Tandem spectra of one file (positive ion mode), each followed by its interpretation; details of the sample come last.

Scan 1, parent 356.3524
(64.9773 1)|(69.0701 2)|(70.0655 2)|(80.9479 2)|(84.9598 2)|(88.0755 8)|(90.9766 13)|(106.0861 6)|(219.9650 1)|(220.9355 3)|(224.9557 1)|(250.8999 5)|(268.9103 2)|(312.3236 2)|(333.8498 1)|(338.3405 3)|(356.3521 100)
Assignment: Ion formula probably C22H46NO2+. It comes off at 6.9 min.

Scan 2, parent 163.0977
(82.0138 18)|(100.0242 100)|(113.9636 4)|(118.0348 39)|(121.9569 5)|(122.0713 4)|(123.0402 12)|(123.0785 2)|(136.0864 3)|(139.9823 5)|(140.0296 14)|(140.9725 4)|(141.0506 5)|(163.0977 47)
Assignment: Ion formula probably C8H11N4+. The call may need more than this one scan. Some main peaks are unassigned, so the spectrum may be mixed. It comes off at 6.8 min.

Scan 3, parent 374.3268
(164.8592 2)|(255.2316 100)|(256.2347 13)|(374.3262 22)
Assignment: Tentatively bis(2-hydroxyethyl)-methyl-(2-tetradecanoyloxyethyl)azanium, CCCCCCCCCCCCCC(=O)OCC[N+](C)(CCO)CCO or a related isomer (C21H44NO4, [M]+). It comes off at 6.5 min.
Structure candidates for C21H44NO4 [M]+, most likely first: 60% bis(2-hydroxyethyl)-methyl-(2-tetradecanoyloxyethyl)azanium, CCCCCCCCCCCCCC(=O)OCC[N+](C)(CCO)CCO; 40% not listed
Fragment ions: 374.3262 C21H44NO4+ precursor; 255.2316 C16H31O2+ (loss of C5H13NO2)

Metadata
Mass spectrometer: Q Exactive
Run type: blank
Method: C18 RP-UHPLC positive, Q Exactive
Project: cheese cultures - Jan 2018
Keywords: cheese, bacteria, fungi, untargeted
Accession: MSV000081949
